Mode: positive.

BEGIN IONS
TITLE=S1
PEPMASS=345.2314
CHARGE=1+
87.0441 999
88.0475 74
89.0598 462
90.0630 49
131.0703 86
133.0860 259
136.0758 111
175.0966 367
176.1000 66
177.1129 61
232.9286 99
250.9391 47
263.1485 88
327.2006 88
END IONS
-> Tentatively heptaethylene glycol, OCCOCCOCCOCCOCCOCCOCCO (C14H30O8, [M+NH4]+). The selected precursor is its M+1 isotope peak. Eluted at 64 s.

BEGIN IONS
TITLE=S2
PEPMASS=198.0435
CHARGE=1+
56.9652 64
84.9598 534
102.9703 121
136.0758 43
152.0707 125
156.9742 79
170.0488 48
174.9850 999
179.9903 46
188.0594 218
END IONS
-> Likely calcium adduct ion: CaC7H12NO3+. Eluted at 55 s.

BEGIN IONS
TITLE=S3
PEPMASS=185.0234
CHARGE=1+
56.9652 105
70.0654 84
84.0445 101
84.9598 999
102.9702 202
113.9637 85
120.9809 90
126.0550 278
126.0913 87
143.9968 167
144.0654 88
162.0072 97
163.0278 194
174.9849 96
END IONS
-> Likely calcium adduct ion: CaC5H9N2O3+. A better scan would help confirm this. Eluted at 59 s.

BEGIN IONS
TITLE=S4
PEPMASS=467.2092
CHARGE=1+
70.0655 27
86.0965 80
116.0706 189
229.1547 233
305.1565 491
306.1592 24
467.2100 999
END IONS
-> Losses from the precursor: C6H10O5 to 305.1565. Small ions: 116.0706 C5H10NO2+, 86.0965 C5H12N+, 70.0655 C4H8N+. Often a marker: 86.0965 (leucine or isoleucine immonium); isomers are possible. Eluted at 56 s.

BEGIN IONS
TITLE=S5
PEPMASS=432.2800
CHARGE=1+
89.0597 999 C4H9O2+
133.0861 557
173.1283 42
177.1125 139 C8H17O4+
415.2536 104 C18H39O10+
END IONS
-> [M+NH4]+ of C18H38O10, probably Nonaethylene glycol, OCCOCCOCCOCCOCCOCCOCCOCCOCCO. Eluted at 66 s.
Chance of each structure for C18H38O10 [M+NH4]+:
  0.87 Nonaethylene glycol, OCCOCCOCCOCCOCCOCCOCCOCCOCCO
  0.13 other

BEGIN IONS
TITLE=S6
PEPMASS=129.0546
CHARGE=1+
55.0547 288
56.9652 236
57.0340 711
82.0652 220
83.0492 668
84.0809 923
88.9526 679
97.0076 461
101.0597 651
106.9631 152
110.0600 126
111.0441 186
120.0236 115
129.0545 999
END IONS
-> Losses from the precursor: H2O to 111.0441, CO to 101.0597, CH2O2 to 83.0492, C2H2O3 to 55.0547. Small ions: 111.0441 C6H7O2+, 101.0597 C5H9O2+, 83.0492 C5H7O+, 57.0340 C3H5O+, 55.0547 C4H7+. Eluted at 68 s.

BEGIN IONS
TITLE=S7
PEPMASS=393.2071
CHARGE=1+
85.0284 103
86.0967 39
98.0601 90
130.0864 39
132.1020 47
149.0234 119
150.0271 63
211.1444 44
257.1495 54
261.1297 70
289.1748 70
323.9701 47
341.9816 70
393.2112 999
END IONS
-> Small ions: 132.1020 C6H14NO2+, 130.0864 C6H12NO2+, 98.0601 C5H8NO+, 86.0967 C5H12N+, 85.0284 C4H5O2+. Often a marker: 86.0967 (leucine or isoleucine immonium); isomers are possible. Eluted at 63 s.

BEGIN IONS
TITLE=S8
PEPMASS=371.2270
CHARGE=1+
81.0700 157 C6H9+
88.0757 184
88.1121 291
89.0597 999 C4H9O2+
95.0855 210 C7H11+
103.0390 271 C4H7O3+
109.1013 163 C8H13+
121.1013 92 C9H13+
133.0860 592
135.1164 110 C10H15+
149.1326 116 C11H17+
177.1124 122 C8H17O4+
283.1743 108 C12H27O7+
325.1147 296
END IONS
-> [M+H]+ of C16H34O9, probably Octaethylene glycol, OCCOCCOCCOCCOCCOCCOCCOCCO. Eluted at 71 s.
Chance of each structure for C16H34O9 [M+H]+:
  0.79 Octaethylene glycol, OCCOCCOCCOCCOCCOCCOCCOCCO
  0.21 other

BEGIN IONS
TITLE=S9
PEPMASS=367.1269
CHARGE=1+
84.0811 47 C5H10N+
90.9764 73
163.0279 82
188.0709 57 C11H10NO2+
189.0438 68
207.0546 107 C13H7N2O+
233.0698 213
240.0184 61
251.0806 80 C15H11N2O2+
258.0300 54
277.0957 247
321.1219 999 C17H18N2NaO3+
343.8807 65
END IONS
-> Best ion formula, uncertain: C18H20N2NaO5+. This ion alone may not settle the call. Eluted at 64 s.

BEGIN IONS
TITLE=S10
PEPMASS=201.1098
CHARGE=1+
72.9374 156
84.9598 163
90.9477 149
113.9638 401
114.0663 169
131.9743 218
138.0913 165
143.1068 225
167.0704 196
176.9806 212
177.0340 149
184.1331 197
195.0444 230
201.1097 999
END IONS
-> No confident match or formula. Eluted at 59 s.

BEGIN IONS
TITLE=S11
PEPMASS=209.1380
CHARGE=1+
56.9652 111
59.0496 999 C3H7O+
84.9598 256
89.0597 627 C4H9O2+
96.0444 102
103.0753 978 C5H11O2+
133.0859 191
164.1070 74
176.9812 69
184.9691 68
185.9277 137
185.9691 133
186.9648 237
203.9383 330
END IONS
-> [M+H]+ of C9H20O5, probably COCCOCCOCCOCCO. Eluted at 69 s.
Chance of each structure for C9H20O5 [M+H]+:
  0.74 COCCOCCOCCOCCO
  0.26 other

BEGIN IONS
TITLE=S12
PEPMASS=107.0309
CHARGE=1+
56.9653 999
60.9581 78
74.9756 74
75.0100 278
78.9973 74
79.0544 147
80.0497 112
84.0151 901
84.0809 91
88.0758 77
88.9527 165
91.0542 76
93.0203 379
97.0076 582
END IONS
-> Unknown. Eluted at 66 s.

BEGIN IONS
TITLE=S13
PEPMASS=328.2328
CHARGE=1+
70.0655 41
87.0442 94 C4H7O2+
89.0598 999 C4H9O2+
90.0631 52
103.0390 207 C4H7O3+
131.0702 52 C6H11O3+
133.0859 616
177.1123 180 C8H17O4+
195.1230 52 C8H19O5+
283.1748 469 C12H27O7+
297.1542 52
END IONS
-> C14H34NO7+; most likely C14H30O7 as [M+NH4]+. No structure assigned. Likely class: Organooxygen compounds. Eluted at 62 s.
Chance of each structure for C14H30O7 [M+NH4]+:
  0.38 CCOCCOCCOCCOCCOCCOCCO
  0.04 CCC(O)COCCOCCOCCOCCOCCO
  0.58 other

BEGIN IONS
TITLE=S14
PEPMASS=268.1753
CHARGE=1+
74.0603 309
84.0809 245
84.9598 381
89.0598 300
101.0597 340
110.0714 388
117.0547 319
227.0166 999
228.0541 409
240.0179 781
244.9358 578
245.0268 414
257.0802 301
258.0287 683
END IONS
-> Best ion formula, uncertain: C11H26NO6+. This ion alone may not settle the call. Some main peaks are unassigned, so the spectrum may be mixed. Eluted at 61 s.

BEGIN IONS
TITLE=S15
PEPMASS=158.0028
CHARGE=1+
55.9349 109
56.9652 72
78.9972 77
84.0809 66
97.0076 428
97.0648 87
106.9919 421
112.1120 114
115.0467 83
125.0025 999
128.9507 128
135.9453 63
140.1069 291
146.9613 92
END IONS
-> No annotation. Eluted at 57 s.

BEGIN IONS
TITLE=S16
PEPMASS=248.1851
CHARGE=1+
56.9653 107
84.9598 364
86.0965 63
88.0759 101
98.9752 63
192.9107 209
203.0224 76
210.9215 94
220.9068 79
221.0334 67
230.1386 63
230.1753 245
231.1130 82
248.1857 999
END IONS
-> Best ion formula, uncertain: C12H26NO4+. Eluted at 65 s.

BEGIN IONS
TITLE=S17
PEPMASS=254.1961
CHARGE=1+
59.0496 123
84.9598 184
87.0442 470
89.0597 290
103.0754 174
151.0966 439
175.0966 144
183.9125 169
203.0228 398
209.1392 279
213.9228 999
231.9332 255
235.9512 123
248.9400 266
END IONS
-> Best ion formula, uncertain: C11H28NO5+. A better scan would help confirm this. Some main peaks are unassigned, so the spectrum may be mixed. Eluted at 66 s.

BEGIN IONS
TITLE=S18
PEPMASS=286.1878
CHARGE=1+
59.0496 83 C3H7O+
70.0654 80
87.0442 999 C4H7O2+
89.0598 270 C4H9O2+
127.0867 85
131.0704 234 C6H11O3+
133.0862 137
151.0966 82 C6H15O4+
195.1231 79 C8H19O5+
207.1229 87 C9H19O5+
219.1231 145 C10H19O5+
240.0172 75
244.9358 168
263.9048 88
END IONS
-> C11H28NO7+; most likely C11H24O7 as [M+NH4]+. No structure assigned. Eluted at 63 s.
Chance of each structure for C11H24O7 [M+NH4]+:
  0.11 COC(O)COCCOCCOCCOCCO
  0.89 other

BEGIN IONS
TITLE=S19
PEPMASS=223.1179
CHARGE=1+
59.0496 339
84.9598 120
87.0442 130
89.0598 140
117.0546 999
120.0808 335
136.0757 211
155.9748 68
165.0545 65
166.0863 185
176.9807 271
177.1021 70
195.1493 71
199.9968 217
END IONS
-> Small ions: 136.0757 C8H10NO+, 120.0808 C8H10N+, 117.0546 C5H9O3+, 89.0598 C4H9O2+, 87.0442 C4H7O2+, 59.0496 C3H7O+. Often a marker: 136.0757 (tyrosine immonium), 120.0808 (phenylalanine immonium); isomers are possible. Eluted at 64 s.

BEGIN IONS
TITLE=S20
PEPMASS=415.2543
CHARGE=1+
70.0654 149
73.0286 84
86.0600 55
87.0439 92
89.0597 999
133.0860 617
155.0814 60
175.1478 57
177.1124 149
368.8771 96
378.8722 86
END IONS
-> Tentative formulas, best first: C19H35N4O6+ (87% of fragment height). Small ions: 89.0597 C4H9O2+, 87.0439 C4H7O2+, 86.0600 C4H8NO+, 73.0286 C3H5O2+, 70.0654 C4H8N+. Often a marker: 89.0597 (polyethylene glycol unit); isomers are possible. Eluted at 59 s.

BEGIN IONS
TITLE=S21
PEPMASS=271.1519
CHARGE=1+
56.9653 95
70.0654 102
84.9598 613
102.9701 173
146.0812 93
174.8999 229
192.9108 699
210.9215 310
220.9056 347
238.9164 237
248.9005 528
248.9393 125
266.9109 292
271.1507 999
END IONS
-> Likely inorganic or metal-containing ion. Eluted at 66 s.

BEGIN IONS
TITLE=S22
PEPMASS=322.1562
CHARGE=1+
303.1409 999 C16H21N3OS+•
304.1443 297
322.1540 177
END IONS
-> Best ion formula, uncertain: C16H24N3O2S+. A better scan would help confirm this. Eluted at 59 s.
Chance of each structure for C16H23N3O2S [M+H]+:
  0.24 CCCCOCC(O)CCc1n[nH]c(=S)n1-c1ccccc1
  0.76 other

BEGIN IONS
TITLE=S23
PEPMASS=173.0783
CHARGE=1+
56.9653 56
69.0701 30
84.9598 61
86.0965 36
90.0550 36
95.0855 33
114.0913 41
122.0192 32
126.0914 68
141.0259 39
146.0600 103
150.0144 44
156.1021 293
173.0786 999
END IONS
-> Not annotated. Eluted at 69 s.

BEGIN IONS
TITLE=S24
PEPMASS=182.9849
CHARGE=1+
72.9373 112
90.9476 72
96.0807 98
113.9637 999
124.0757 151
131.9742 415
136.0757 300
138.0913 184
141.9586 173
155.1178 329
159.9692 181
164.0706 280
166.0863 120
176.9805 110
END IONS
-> Likely inorganic or metal-containing ion. A better scan would help confirm this. Eluted at 56 s.

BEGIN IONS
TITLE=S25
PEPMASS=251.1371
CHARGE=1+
56.9652 151
59.0496 122 C3H7O+
70.0654 143 C4H8N+
84.9598 362
87.0442 335 C4H7O2+
89.0598 239
101.0600 187 C5H9O2+
131.0703 120 C6H11O3+
138.0529 365 C5H9NNaO2+
154.0840 301 C6H13NNaO2+
204.9336 172
227.0165 240
232.9282 530
251.1376 999 precursor
END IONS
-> C11H20N2NaO3+; most likely C11H20N2O3 as [M+Na]+. No structure assigned. A better scan would help confirm this. Eluted at 61 s.

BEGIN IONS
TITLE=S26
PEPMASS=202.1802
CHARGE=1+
56.9652 210
83.0856 164 C6H11+
84.9598 516
86.0965 291 C5H12N+
102.0913 143 C5H12NO+
107.0855 123 C8H11+
125.0963 128 C8H13O+
126.0912 141
143.1068 999 C8H15O2+
156.1020 121
156.1384 121 C9H18NO+
156.1749 141 C10H22N+
184.1332 699
202.1800 628 precursor
END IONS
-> Best ion formula, uncertain: C11H24NO2+. Eluted at 58 s.

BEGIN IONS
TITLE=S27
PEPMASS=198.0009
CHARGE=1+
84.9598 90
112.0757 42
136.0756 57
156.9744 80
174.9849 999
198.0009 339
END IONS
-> Likely calcium adduct ion: CaC5H8N3OS+. Eluted at 62 s.

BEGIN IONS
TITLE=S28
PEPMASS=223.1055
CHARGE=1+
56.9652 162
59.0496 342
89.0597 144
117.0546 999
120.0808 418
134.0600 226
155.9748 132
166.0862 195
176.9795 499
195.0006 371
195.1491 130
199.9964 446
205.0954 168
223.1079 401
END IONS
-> Losses from the precursor: H2O to 205.0954. Small ions: 117.0546 C5H9O3+, 89.0597 C4H9O2+, 59.0496 C3H7O+. Eluted at 57 s.

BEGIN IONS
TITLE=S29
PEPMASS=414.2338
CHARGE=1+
68.0499 135 C4H6N+
70.0654 199 C4H8N+
86.0602 158 C4H8NO+
87.0442 175 C4H7O2+
89.0597 999 C4H9O2+
97.0649 111 C6H9O+
109.0649 100 C7H9O+
114.0553 128 C5H8NO2+
132.0656 98 C5H10NO3+
133.0860 579
177.1124 143 C8H17O4+
368.8790 230
378.8711 213
414.2297 340 precursor
END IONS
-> Best ion formula, uncertain: C17H36NO10+. Eluted at 65 s.

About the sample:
Source: Homo sapiens
Acquired on: Q Exactive
Study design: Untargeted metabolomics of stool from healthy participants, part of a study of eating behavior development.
Method: C18 RP-UHPLC, Q Exactive, positive mode
Extract: ethanol-water (9:1)
Clinical group: healthy
Material: stool
Data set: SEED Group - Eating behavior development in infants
